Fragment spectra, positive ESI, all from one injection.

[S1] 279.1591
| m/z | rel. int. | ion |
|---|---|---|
| 95.0852 | 12 | C7H11+ (loss of C9H12O4) |
| 121.1015 | 11 | C9H13+ (loss of C7H10O4) |
| 131.0938 | 9 |  |
| 137.0969 | 10 | C9H13O+ (loss of C7H10O3) |
| 138.9850 | 10 |  |
| 149.0233 | 100 | C8H5O3+ (loss of C8H18O) |
| 157.1035 | 7 |  |
| 201.0462 | 35 |  |
| 207.9700 | 9 |  |
| 219.0559 | 9 |  |
| 261.0576 | 24 |  |
| 261.2138 | 7 |  |
| 266.2874 | 7 |  |
Best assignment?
Ion C16H23O4+, likely [M+H]+ of C16H22O4; structure open. Class: Benzene and substituted derivatives. Confidence 0.84. Retention time: 82.6 min.
Chance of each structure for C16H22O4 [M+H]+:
Dibutyl phthalate, CCCCOC(=O)c1ccccc1C(=O)OCCCC (9%)
Diisobutyl phthalate, CC(C)COC(=O)c1ccccc1C(=O)OCC(C)C (4%)
Octyl hydrogen phthalate, CCCCCCCCOC(=O)c1ccccc1C(=O)O (3%)
something else (84%)

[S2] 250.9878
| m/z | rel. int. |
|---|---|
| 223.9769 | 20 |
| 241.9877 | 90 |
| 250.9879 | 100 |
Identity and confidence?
Reads as inorganic or metal-containing ion. Confidence 0.80. Retention time: 82.6 min.

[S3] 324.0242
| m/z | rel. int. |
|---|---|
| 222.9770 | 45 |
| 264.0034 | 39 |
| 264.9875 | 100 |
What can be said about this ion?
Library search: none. Tentative formulas, best first: C11H12NNaO7P+ 0.61. The first would be C11H12NO7P as [M+Na]+. Assuming C11H12NNaO7P+: peaks explained: 264.9875 C9H7NaO6P+, 264.0034 C9H8NNaO5P+, 222.9770 C7H5NaO5P+. Precursor loses C2H4O2 to 264.0034. Retention time: 83.0 min.

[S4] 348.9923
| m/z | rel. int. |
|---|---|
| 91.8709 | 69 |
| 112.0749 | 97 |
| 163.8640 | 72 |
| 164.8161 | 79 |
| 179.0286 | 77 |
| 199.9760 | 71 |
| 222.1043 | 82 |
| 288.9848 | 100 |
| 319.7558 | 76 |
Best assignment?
Reads as inorganic or metal-containing ion. Confidence 0.65. Retention time: 83.3 min.

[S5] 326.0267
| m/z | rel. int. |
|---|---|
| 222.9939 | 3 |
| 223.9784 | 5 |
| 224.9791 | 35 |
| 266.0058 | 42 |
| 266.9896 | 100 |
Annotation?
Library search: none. Tentative formulas, best first: C12H12N3O4S2+ 0.47; C14H7F3NO5+ 0.33. Precursor loses C2H4O2 to 266.0058. Retention time: 83.4 min.

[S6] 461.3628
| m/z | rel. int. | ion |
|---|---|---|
| 137.0622 | 6 |  |
| 149.0234 | 100 | C8H5O3+ |
| 179.0267 | 11 |  |
| 201.9936 | 6 |  |
| 222.9767 | 12 |  |
| 388.6796 | 6 |  |
| 403.2312 | 13 |  |
Best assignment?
Ion C29H49O4+, likely [M+H]+ of C29H48O4; structure open. Confidence 0.84. Retention time: 83.4 min.
Chance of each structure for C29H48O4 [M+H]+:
1-O-decyl 2-O-undecyl benzene-1,2-dicarboxylate, CCCCCCCCCCCOC(=O)c1ccccc1C(=O)OCCCCCCCCCC (15%)
2-henicosoxycarbonylbenzoic acid, CCCCCCCCCCCCCCCCCCCCCOC(=O)c1ccccc1C(=O)O (5%)
1-O-octyl 2-O-tridecyl benzene-1,2-dicarboxylate, CCCCCCCCCCCCCOC(=O)c1ccccc1C(=O)OCCCCCCCC (4%)
something else (76%)

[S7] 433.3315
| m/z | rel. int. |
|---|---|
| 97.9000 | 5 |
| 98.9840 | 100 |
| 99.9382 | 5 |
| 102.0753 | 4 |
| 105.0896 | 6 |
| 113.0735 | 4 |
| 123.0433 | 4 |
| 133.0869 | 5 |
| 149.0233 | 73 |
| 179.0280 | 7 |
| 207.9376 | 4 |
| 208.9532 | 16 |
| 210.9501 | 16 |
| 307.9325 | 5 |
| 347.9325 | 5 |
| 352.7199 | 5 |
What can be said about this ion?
Ion formula probably C27H45O4+. Much of the strong signal is not assigned to this ion. Retention time: 83.5 min.

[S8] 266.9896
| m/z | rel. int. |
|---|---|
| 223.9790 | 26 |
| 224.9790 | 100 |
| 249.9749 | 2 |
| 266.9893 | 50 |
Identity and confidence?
Reads as inorganic or metal-containing ion. Confidence 0.80. Retention time: 83.6 min.

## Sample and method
Species: Homo sapiens
Instrument: LTQ Orbitrap Velos
Preparation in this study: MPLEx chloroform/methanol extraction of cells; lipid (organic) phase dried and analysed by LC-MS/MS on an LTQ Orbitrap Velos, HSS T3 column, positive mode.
Time: 36 h
Treatment: icMERS-CoV infection
Method: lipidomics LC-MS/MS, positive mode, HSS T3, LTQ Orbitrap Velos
Material: primary lung fibroblasts
Title: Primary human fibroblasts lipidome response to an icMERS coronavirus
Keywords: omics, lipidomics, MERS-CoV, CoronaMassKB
